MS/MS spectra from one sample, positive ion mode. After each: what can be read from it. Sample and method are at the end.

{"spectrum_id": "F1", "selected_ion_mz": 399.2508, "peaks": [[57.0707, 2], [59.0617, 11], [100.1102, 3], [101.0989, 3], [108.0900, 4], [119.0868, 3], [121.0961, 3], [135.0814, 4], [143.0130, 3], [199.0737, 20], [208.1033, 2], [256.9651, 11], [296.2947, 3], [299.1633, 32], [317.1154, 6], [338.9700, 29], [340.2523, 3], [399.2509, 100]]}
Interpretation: [M+H]+ of C18H39O7P; best candidate, uncertain: Tri(butoxyethyl)phosphate, CCCCOCCOP(=O)(OCCOCCCC)OCCOCCCC. Elutes at 74 s.

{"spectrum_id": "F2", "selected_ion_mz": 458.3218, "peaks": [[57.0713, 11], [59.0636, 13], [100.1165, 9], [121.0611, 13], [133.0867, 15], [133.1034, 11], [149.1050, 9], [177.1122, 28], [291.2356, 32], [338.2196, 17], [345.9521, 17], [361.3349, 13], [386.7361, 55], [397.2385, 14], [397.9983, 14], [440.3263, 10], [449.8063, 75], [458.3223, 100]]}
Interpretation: By mass alone: 133.0867 C6H13O3+. Elutes at 74 s.

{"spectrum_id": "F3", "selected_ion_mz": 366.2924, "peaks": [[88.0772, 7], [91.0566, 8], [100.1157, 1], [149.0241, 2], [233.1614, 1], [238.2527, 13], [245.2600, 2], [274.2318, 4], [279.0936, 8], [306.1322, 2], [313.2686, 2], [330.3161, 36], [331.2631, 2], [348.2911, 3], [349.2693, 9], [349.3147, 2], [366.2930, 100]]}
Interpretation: C23H41ClN+; most likely C23H40ClN as [M+H]+. No structure assigned. A better scan would help confirm this. Elutes at 76 s.
Assigned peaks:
  238.2527: C16H32N+
  274.2318: C16H33ClN+ (C7H8 lost)
  330.3161: C23H40N+ (HCl lost)
  366.2930: C23H41ClN+ (precursor)

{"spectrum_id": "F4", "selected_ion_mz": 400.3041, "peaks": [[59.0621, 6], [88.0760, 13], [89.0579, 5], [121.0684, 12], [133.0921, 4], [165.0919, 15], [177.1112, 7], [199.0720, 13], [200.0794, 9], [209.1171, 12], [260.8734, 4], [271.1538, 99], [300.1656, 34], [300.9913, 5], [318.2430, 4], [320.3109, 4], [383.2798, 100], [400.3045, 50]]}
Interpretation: C22H42NO5+; most likely C22H38O5 as [M+NH4]+. No structure assigned. Elutes at 77 s.
Assigned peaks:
  165.0919: C10H13O2+
  209.1171: C12H17O3+
  271.1538: C14H23O5+
  383.2798: C22H39O5+ (NH3 lost)
  400.3045: C22H42NO5+ (precursor)
Possible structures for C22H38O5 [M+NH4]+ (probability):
  Triton X-45(n=4), CC(C)(C)CC(C)(C)c1ccc(OCCOCCOCCOCCO)cc1 (48%)
  CCCCCC(C)(C)c1ccc(OCCOCCOCCOCCO)cc1 (4%)
  2-[2-[2-(2-octoxyethoxy)ethoxy]ethoxy]ethoxybenzene, CCCCCCCCOCCOCCOCCOCCOc1ccccc1 (3%)
  none of these (45%)

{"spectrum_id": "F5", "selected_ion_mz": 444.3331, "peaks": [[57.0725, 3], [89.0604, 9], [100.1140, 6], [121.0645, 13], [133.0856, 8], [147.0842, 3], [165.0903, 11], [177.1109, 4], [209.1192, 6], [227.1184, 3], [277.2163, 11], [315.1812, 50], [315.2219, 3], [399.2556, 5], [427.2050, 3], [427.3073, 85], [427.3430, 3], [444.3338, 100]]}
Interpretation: Likely CC(C)(C)CC(C)(C)c1ccc(OCCOCCOCCOCCOCCO)cc1 (C24H42O6, [M+NH4]+). Elutes at 77 s.
Assigned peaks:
  121.0645: C8H9O+
  165.0903: C10H13O2+
  315.1812: C16H27O6+ from *c1ccc(OCCOCCOCCOCCOCCO)cc1
  427.3073: C24H43O6+ (NH3 lost)
  444.3338: C24H46NO6+ (precursor)
Possible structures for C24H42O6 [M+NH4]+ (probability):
  CC(C)(C)CC(C)(C)c1ccc(OCCOCCOCCOCCOCCO)cc1 (72%)
  CCCCCC(C)(C)c1ccc(OCCOCCOCCOCCOCCO)cc1 (5%)
  none of these (23%)

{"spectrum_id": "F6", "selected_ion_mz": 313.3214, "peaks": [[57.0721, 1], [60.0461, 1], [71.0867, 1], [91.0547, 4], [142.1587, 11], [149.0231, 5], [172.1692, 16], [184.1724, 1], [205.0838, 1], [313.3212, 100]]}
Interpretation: C19H41N2O+; most likely C19H40N2O as [M+H]+. No structure assigned. Elutes at 79 s.
Assigned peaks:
  91.0547: C7H7+
  142.1587: C9H20N+
  172.1692: C10H22NO+
  313.3212: C19H41N2O+ (precursor)

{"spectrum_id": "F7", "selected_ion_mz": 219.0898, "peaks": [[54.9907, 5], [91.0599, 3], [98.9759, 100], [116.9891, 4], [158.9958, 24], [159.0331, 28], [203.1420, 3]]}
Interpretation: Likely metal adduct ion. Elutes at 81 s.

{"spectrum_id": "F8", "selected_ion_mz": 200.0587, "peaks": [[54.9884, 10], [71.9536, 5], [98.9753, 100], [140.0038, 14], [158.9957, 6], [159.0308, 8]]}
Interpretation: Likely calcium adduct ion: CaC7H14NO3+. Elutes at 86 s.

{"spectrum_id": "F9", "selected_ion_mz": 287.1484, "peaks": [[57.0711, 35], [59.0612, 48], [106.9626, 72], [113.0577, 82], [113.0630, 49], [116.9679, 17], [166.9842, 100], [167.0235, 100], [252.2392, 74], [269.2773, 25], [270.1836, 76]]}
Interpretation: Ion formula C14H23O6+; adduct and structure open. This ion alone may not settle the call. Elutes at 86 s.

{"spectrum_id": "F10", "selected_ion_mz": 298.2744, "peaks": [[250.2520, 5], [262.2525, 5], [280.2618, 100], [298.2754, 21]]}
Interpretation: Best ion formula, uncertain: C18H36NO2+. This ion alone may not settle the call. Elutes at 86 s.

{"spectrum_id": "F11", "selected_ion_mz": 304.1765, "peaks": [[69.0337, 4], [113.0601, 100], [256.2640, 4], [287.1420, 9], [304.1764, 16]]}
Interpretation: [M+NH4]+ of C14H22O6; a weak lead is C=C(C)C(=O)OCCOCCOCCOC(=O)C(=C)C or something close to it. Elutes at 87 s.
Assigned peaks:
  69.0337: C4H5O+
  113.0601: C6H9O2+
  304.1764: C14H26NO6+ (precursor)
Possible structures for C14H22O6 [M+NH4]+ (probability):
  C=C(C)C(=O)OCCOCCOCCOC(=O)C(=C)C (46%)
  none of these (54%)

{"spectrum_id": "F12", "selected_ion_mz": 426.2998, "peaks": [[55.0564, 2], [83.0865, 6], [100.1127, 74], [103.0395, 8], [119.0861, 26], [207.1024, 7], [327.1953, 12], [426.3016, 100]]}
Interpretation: Best ion formula, uncertain: C27H40NO3+. Elutes at 92 s.
Assigned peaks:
  83.0865: C6H11+
  100.1127: C6H14N+
  103.0395: C4H7O3+
  119.0861: C9H11+
  207.1024: C12H15O3+
  327.1953: C21H27O3+ (C6H13N lost)
  426.3016: C27H40NO3+ (precursor)

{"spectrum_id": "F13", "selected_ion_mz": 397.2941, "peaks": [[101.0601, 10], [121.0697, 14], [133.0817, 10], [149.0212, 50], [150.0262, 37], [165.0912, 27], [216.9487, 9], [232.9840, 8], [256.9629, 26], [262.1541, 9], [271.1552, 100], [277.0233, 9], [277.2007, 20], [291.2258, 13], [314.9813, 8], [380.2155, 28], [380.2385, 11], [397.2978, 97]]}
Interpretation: Best ion formula, uncertain: C23H41O5+. A better scan would help confirm this. Elutes at 100 s.

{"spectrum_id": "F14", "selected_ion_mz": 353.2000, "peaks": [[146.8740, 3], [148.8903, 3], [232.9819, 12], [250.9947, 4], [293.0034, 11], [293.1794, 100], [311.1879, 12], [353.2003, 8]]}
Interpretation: Losses from the precursor: C2H4O2 to 293.1794. Tentative formulas, best first: C16H33O6S+, score 0.13. Elutes at 105 s.

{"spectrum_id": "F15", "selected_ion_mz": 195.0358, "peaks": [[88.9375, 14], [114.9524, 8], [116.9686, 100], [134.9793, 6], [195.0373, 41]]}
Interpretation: Likely inorganic or metal-containing ion. Elutes at 119 s.

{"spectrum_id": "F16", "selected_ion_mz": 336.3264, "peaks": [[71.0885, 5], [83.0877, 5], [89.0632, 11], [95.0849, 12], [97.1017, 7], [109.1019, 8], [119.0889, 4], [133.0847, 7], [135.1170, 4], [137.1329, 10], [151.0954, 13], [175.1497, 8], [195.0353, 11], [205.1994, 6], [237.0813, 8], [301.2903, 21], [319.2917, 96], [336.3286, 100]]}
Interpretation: Best ion formula, uncertain: C22H42NO+. A better scan would help confirm this. Elutes at 120 s.

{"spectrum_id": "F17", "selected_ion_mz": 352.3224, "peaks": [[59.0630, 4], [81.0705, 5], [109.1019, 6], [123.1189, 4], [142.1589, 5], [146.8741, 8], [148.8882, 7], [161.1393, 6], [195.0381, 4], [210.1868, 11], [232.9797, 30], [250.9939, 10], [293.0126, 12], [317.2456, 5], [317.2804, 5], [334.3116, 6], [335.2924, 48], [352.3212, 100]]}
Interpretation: Best ion formula, uncertain: C22H42NO2+. Elutes at 120 s.

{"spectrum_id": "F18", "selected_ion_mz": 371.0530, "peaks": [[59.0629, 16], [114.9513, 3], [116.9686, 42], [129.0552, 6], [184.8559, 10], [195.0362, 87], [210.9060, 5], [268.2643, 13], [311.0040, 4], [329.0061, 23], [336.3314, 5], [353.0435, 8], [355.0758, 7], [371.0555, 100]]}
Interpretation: Likely metal adduct ion. Elutes at 120 s.

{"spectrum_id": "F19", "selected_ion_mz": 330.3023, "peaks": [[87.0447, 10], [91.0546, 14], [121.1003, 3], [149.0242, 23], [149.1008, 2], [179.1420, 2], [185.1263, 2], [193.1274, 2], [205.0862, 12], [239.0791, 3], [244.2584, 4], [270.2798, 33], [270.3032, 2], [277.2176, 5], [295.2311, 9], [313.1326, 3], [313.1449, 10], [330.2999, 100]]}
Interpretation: By mass alone: 91.0546 C7H7+, 87.0447 C4H7O2+. Elutes at 152 s.

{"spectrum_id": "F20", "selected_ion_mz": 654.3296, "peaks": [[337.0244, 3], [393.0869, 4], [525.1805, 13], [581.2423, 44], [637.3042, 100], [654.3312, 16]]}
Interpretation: [M+NH4]+ of C33H50O8P2; a weak lead is CC(C)(C)c1ccc(OP2(=O)OCC3(CO2)COP(=O)(Oc2ccc(C(C)(C)C)cc2C(C)(C)C)OC3)c(C(C)(C)C)c1 or something close to it. Elutes at 159 s.
Assigned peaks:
  393.0869: C15H23O8P2+
  525.1805: C25H35O8P2+
  581.2423: C29H43O8P2+ (C4H11N lost)
  637.3042: C33H51O8P2+ (NH3 lost)
  654.3312: C33H54NO8P2+ (precursor)
Possible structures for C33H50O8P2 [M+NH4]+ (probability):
  CC(C)(C)c1ccc(OP2(=O)OCC3(CO2)COP(=O)(Oc2ccc(C(C)(C)C)cc2C(C)(C)C)OC3)c(C(C)(C)C)c1 (39%)
  none of these (61%)

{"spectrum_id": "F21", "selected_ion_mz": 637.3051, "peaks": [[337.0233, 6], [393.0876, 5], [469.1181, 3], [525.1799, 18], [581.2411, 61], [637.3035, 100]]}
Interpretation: Best ion formula, uncertain: C33H51O8P2+. This ion alone may not settle the call. Elutes at 160 s.
Assigned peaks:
  337.0233: C11H15O8P2+
  393.0876: C15H23O8P2+
  469.1181: C21H27O8P2+
  525.1799: C25H35O8P2+
  581.2411: C29H43O8P2+ (C4H8 lost)
  637.3035: C33H51O8P2+ (precursor)

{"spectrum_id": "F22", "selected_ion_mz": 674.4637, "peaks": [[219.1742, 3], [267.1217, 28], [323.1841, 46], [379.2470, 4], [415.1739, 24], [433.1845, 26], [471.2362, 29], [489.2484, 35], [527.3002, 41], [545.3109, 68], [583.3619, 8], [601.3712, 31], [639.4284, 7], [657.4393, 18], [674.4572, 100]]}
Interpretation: Losses from the precursor: NH3 to 657.4393, H2O + NH3 to 639.4284. Elutes at 160 s.

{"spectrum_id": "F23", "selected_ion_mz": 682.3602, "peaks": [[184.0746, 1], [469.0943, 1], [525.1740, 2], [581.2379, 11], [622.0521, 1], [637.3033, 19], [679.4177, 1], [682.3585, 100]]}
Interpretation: Losses from the precursor: C2H7N to 637.3033. Tentative formulas, best first: C38H52NO10+, score 0.08. Elutes at 160 s.

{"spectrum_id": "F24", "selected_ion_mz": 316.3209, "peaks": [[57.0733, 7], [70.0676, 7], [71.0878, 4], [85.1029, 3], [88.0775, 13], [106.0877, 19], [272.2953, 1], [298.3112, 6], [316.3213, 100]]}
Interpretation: Best ion formula, uncertain: C19H42NO2+. The call may need more than this one scan. Elutes at 163 s.

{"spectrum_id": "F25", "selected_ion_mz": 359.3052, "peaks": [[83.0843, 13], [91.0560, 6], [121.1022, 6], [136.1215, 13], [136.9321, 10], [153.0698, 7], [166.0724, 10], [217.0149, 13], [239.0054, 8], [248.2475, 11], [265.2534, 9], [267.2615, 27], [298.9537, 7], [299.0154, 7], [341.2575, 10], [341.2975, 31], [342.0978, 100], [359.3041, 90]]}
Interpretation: Losses from the precursor: H2O to 341.2975. By mass alone: 121.1022 C9H13+. Elutes at 173 s.

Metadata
Sample origin: Homo sapiens
Material: cultured liver cells
Method: positive mode QTOF
Strain: Huh-7
Data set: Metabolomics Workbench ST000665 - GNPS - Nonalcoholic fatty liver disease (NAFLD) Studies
